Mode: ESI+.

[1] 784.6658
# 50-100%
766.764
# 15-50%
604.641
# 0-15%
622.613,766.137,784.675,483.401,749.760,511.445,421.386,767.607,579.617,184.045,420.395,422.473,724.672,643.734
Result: Ion formula C46H90NO8+; adduct and structure open. This scan alone may not settle the call. Much of the strong signal is not assigned to this ion. RT = 1414 s

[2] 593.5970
# 50-100%
310.311 [C20H40NO+]
# 15-50%
327.337 [C20H43N2O+],309.328 [C20H41N2+],311.314
# 0-15%
328.341
Result: Likely CCCCCCCCCCCCCCCCCC(=O)NCCNC(=O)CCCCCCCCCCCCCCCCC or a close isomer (C38H76N2O2, [M+H]+). Likely class: Fatty Acyls. RT = 1434 s.
Ranked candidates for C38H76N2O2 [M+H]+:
- 75% CCCCCCCCCCCCCCCCCC(=O)NCCNC(=O)CCCCCCCCCCCCCCCCC
- 25% none of these

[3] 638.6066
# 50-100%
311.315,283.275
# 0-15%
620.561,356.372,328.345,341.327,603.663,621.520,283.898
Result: Tentative composition C40H80NO4+. This scan alone may not settle the call. Much of the strong signal is not assigned to this ion. RT = 1419 s

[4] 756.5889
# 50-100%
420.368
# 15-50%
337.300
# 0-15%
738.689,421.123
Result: Tentative composition C43H83NO7P+. RT = 1398 s

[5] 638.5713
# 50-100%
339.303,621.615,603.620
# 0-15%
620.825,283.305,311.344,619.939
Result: Tentative composition C39H76NO5+. Much of the strong signal is not assigned to this ion. RT = 1403 s

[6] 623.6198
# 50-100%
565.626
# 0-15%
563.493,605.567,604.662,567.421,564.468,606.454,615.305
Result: Likely inorganic or metal-containing ion. This scan alone may not settle the call. RT = 1371 s

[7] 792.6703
# 50-100%
612.647 [C43H82N+]
# 15-50%
264.308,630.644
# 0-15%
614.627 [C42H80NO+],792.679 [C48H90NO7+ (precursor)],600.657,667.699,668.640
Result: Probably HexCer 42:2;O2, C48H91NO8, as [M+H-H2O]+. This scan alone may not settle the call. RT = 1409 s

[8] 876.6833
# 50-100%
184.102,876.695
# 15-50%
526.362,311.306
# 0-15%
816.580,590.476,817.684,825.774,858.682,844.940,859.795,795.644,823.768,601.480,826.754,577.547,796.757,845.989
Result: Tentative composition C52H95NO7P+. This scan alone may not settle the call. RT = 1426 s

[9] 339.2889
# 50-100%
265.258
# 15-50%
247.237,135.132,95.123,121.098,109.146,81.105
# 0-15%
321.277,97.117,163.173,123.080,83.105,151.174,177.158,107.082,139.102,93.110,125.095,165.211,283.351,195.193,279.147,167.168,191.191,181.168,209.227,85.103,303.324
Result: C21H39O3+; most likely C21H38O3 as [M+H]+. No structure assigned. RT = 1405 s

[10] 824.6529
# 50-100%
184.052
# 15-50%
764.688,765.690
# 0-15%
795.367,198.053 [C5H13NO5P+],763.899,551.596,538.521,806.725,683.764
Result: Probably PC O-40:4, C48H90NO7P, as [M+H]+. This scan alone may not settle the call. RT = 1386 s

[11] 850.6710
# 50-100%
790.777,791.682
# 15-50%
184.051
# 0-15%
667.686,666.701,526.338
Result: Tentative composition C50H93NO7P+. This scan alone may not settle the call. RT = 1432 s

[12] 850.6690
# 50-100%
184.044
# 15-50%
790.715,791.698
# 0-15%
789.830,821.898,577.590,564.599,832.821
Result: Tentative composition C50H93NO7P+. Likely class: Glycerophospholipids. This scan alone may not settle the call. RT = 1386 s

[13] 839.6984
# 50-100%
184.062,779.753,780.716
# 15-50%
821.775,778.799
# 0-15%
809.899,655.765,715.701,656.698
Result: Tentative composition C49H96N2O6P+. This scan alone may not settle the call. RT = 1401 s

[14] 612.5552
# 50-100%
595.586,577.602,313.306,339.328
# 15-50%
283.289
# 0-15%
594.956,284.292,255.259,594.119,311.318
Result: Tentative composition C37H74NO5+. This scan alone may not settle the call. RT = 1400 s

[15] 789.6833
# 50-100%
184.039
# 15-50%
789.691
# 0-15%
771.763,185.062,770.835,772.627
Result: Tentative composition C45H94N2O6P+. RT = 1426 s

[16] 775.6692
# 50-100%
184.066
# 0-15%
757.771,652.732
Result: Tentative composition C44H92N2O6P+. This scan alone may not settle the call. RT = 1387 s

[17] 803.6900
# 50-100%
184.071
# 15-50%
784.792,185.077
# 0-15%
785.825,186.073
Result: Tentative composition C46H94N2O6P+. The selected precursor is its M+2 isotope peak. RT = 1430 s

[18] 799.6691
# 50-100%
184.043
# 15-50%
781.763,739.650 [C44H88N2O4P+]
# 0-15%
740.725
Result: C46H92N2O6P+; most likely C46H91N2O6P as [M+H]+. No structure assigned. This scan alone may not settle the call. RT = 1384 s

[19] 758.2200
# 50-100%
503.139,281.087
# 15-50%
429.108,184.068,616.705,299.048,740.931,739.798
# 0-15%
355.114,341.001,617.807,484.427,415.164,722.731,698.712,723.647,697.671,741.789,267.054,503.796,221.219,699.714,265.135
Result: Likely siloxane background ion. This scan alone may not settle the call. RT = 1372 s

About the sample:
Organism or sample type: Homo sapiens
Instrument: LTQ Velos ETD
Material: blood plasma
Method: LC-MS/MS lipidomics, positive mode
Data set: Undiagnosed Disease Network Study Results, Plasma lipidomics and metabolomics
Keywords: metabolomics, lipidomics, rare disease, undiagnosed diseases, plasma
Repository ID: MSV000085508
